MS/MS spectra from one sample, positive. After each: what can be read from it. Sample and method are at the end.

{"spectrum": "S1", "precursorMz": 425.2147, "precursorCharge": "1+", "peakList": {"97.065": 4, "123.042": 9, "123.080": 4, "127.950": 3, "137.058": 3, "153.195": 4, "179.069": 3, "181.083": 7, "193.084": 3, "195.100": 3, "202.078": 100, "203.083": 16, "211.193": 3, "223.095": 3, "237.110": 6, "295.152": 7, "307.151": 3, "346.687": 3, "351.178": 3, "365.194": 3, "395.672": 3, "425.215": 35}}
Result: Best ion formula, uncertain: C20H34NaO8+. The call may need more than this one scan. Confidence 0.64. It comes off at 723 s.
Assigned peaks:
- 97.065: C6H9O+
- 123.042: C5H8NaO2+
- 181.083: C8H14NaO3+
- 237.110: C11H18NaO4+
- 295.152: C14H24NaO5+
- 425.215: C20H34NaO8+ (precursor)

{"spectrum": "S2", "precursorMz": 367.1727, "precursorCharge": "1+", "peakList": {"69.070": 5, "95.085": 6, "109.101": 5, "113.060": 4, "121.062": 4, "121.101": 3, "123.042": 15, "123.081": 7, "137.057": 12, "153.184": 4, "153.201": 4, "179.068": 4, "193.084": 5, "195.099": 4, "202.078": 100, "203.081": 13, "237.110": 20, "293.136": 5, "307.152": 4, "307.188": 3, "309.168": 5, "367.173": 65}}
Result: C17H28NaO7+; most likely C17H28O7 as [M+Na]+. No structure assigned. It comes off at 723 s.

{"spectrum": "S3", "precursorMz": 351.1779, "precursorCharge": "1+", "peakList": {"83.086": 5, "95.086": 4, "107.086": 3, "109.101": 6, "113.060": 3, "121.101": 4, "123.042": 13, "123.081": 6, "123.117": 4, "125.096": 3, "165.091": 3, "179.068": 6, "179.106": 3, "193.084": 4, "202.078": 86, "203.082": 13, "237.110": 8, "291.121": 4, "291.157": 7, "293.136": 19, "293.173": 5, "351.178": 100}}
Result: Best ion formula, uncertain: C17H28NaO6+. It comes off at 723 s.

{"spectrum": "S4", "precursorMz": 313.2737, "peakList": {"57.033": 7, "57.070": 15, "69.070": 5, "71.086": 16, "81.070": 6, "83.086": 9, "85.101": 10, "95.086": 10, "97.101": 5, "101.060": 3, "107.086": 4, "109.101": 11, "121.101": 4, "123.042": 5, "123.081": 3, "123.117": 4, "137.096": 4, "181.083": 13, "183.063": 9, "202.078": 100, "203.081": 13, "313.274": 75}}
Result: The ion is C19H37O3+. It comes off at 723 s.

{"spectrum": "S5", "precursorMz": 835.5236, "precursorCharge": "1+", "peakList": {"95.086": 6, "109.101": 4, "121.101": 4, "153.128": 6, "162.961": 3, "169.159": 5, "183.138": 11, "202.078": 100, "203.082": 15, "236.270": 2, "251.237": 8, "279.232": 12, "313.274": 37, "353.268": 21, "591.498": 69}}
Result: Fragments with one fitting formula: 153.128 C10H17O+, 95.086 C7H11+. It comes off at 724 s.

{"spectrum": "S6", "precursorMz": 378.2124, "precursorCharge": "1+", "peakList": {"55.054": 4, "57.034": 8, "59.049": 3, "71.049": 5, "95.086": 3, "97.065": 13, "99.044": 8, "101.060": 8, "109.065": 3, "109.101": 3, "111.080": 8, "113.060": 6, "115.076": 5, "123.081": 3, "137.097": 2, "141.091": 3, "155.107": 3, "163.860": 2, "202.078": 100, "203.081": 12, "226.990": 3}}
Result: Best ion formula, uncertain: C17H32NO8+. Confidence 0.59. It comes off at 724 s.
Assigned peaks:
- 57.034: C3H5O+
- 71.049: C4H7O+
- 97.065: C6H9O+
- 99.044: C5H7O2+
- 101.060: C5H9O2+
- 111.080: C7H11O+
- 113.060: C6H9O2+
- 115.076: C6H11O2+
Ranked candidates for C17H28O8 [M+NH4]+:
- C(OCC(COCC1CO1)(COCC1CO1)COCC1CO1)C1CO1, p=19%
- other, p=81%

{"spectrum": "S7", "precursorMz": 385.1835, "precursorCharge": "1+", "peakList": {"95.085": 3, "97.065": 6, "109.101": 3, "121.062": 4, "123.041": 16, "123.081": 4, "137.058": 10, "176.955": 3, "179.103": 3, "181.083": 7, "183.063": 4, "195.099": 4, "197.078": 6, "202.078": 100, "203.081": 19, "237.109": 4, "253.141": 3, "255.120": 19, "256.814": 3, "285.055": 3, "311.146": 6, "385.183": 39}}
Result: Best ion formula, uncertain: C17H30NaO8+. It comes off at 725 s.

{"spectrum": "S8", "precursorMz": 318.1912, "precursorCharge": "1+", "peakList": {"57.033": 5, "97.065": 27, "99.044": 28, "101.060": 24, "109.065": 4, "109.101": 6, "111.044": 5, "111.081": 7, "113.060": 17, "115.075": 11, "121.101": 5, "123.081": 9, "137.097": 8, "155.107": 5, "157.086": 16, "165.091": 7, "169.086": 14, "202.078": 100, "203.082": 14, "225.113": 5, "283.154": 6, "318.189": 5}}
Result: Best ion formula, uncertain: C15H28NO6+. The call may need more than this one scan. Confidence 0.82. It comes off at 725 s.
Assigned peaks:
- 57.033: C3H5O+
- 97.065: C6H9O+
- 99.044: C5H7O2+
- 101.060: C5H9O2+
- 109.065: C7H9O+
- 109.101: C8H13+
- 111.044: C6H7O2+
- 111.081: C7H11O+
- 113.060: C6H9O2+
- 115.075: C6H11O2+
- 137.097: C9H13O+
- 155.107: C9H15O2+
- 157.086: C8H13O3+
- 165.091: C10H13O2+
- 169.086: C9H13O3+
- 225.113: C12H17O4+ (loss of C3H11NO2)
- 283.154: C15H23O5+ (loss of H2O + NH3)
- 318.189: C15H28NO6+ (precursor)

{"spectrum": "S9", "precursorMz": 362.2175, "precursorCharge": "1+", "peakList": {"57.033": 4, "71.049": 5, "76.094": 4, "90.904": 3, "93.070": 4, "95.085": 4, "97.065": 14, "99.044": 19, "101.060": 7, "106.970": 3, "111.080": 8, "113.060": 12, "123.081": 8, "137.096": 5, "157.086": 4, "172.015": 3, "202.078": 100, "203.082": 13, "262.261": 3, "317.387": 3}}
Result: Best ion formula, uncertain: C17H32NO7+. Another ion of the same compound would help confirm this. Much of the strong signal is not assigned to this ion. It comes off at 725 s.

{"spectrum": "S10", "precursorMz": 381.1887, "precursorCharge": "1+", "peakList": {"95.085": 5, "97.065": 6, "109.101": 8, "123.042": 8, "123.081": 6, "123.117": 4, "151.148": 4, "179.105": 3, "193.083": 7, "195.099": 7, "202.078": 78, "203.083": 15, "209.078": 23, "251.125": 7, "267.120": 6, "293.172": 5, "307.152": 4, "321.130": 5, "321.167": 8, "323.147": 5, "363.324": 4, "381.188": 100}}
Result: C18H30NaO7+; most likely C18H30O7 as [M+Na]+. No structure assigned. It comes off at 725 s.

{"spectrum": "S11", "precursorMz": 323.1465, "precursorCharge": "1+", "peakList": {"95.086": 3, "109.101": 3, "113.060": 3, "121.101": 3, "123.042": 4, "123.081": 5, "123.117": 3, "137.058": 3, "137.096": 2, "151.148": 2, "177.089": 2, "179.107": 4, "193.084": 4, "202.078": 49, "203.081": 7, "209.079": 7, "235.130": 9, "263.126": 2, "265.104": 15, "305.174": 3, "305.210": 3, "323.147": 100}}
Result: Best ion formula, uncertain: C15H24NaO6+. It comes off at 726 s.

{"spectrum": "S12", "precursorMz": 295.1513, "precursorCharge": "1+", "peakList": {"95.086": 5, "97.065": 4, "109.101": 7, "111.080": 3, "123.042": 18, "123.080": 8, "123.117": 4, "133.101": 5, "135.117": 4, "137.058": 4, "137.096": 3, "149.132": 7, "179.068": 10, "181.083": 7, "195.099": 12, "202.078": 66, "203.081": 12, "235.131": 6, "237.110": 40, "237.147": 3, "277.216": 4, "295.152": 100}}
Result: Likely magnesium adduct ion: MgC16H24O2Na+. Confidence 0.56. It comes off at 726 s.

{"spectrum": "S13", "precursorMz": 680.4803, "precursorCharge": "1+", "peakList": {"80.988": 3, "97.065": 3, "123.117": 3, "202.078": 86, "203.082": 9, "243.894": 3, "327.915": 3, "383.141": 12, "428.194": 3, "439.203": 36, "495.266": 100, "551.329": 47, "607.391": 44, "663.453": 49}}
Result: Best ion formula, uncertain: C42H67NO4P+. Confidence 0.78. It comes off at 726 s.
Assigned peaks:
- 383.141: C22H24O4P+
- 439.203: C26H32O4P+
- 495.266: C30H40O4P+
- 551.329: C34H48O4P+
- 607.391: C38H56O4P+ (loss of C4H11N)
- 663.453: C42H64O4P+ (loss of NH3)

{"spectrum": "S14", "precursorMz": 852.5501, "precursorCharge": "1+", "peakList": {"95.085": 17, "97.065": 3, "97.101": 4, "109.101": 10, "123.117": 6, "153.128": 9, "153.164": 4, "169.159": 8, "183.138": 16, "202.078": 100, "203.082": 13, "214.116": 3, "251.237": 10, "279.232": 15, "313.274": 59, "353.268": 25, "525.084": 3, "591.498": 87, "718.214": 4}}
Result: Fragments with one fitting formula: 169.159 C11H21O+, 153.128 C10H17O+, 109.101 C8H13+, 95.085 C7H11+. It comes off at 727 s.

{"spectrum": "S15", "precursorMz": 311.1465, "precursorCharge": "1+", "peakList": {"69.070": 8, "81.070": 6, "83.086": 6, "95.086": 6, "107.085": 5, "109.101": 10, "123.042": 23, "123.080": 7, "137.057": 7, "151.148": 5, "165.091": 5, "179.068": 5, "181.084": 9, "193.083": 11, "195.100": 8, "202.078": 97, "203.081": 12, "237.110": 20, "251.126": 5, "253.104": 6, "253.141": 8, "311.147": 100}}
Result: Best ion formula, uncertain: C14H24NaO6+. It comes off at 728 s.

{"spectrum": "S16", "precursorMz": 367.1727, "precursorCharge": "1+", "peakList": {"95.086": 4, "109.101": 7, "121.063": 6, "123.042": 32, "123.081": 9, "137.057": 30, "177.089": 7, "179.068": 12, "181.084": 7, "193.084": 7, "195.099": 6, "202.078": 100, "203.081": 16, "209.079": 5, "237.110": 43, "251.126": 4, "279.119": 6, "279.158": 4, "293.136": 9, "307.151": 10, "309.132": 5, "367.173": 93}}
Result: C17H28NaO7+; most likely C17H28O7 as [M+Na]+. No structure assigned. Confidence 0.89. It comes off at 729 s.
Assigned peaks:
- 109.101: C8H13+
- 121.063: C6H10NaO+
- 123.042: C5H8NaO2+
- 137.057: C6H10NaO2+
- 177.089: C9H14NaO2+
- 179.068: C8H12NaO3+
- 181.084: C8H14NaO3+
- 193.084: C9H14NaO3+
- 195.099: C9H16NaO3+
- 209.079: C9H14NaO4+
- 237.110: C11H18NaO4+
- 293.136: C14H22NaO5+ (loss of C3H6O2)
- 307.151: C15H24NaO5+ (loss of C2H4O2)
- 309.132: C14H22NaO6+ (loss of C3H6O)
- 367.173: C17H28NaO7+ (precursor)

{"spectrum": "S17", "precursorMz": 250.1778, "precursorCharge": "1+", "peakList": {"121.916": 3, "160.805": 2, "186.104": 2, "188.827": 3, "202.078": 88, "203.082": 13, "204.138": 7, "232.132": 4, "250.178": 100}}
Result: The ion is C13H25NNaO2+. Another ion of the same compound would help confirm this. It comes off at 729 s.

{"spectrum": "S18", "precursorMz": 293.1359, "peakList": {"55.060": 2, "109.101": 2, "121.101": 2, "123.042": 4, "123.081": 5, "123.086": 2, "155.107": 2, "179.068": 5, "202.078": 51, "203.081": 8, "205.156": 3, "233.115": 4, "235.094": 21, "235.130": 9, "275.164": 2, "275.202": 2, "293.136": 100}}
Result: Best ion formula, uncertain: C14H22NaO5+. The call may need more than this one scan. It comes off at 729 s.

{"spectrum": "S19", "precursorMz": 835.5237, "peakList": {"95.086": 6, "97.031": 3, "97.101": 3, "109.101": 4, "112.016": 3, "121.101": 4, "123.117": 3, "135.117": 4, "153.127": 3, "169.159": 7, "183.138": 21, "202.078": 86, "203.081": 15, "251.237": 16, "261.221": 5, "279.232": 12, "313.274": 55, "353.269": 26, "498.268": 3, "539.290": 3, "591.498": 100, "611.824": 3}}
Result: Fragments with one fitting formula: 169.159 C11H21O+, 95.086 C7H11+. It comes off at 729 s.

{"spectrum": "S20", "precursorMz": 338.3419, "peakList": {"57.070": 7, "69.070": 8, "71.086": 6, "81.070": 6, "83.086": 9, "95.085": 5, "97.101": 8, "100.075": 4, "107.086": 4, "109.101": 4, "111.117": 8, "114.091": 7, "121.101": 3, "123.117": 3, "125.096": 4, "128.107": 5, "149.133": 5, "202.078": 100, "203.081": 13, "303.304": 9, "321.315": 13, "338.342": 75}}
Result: The ion is C22H44NO+. It comes off at 730 s.

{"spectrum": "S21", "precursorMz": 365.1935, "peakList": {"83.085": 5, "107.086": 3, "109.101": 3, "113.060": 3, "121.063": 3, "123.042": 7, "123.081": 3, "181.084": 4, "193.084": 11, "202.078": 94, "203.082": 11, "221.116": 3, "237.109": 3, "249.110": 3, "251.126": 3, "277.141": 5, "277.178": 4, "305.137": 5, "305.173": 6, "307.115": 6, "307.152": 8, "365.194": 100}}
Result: Best ion formula, uncertain: C18H30NaO6+. The call may need more than this one scan. It comes off at 730 s.

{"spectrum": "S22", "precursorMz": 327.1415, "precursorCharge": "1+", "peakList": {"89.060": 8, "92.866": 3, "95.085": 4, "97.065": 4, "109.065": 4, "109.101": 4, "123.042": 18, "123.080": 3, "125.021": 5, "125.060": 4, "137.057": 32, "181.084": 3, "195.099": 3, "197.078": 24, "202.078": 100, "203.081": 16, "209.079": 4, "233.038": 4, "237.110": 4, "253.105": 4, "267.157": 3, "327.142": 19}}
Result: Best ion formula, uncertain: C14H24NaO7+. It comes off at 730 s.

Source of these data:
Listed for the study as a whole: Synechococcus, environmental samples
MS platform: Orbitrap Exploris 480
Study design: An interlaboratory ring trial of LC-MS/MS on dissolved organic matter (DOM) from seawater mixed with a Synechococcus algal extract at defined proportions. The design compares sample mixes of marine DOM and algal extract, with blanks and QC mixes, to test reproducibility across laboratories.
Sample metadata: method: Pos mode, MS2, Orbitrap Exploris 480, C18; material: DOM extract with high algal extract (45 ug)
Project: DOM Interlab Ring Trial LCMS - Lab 26
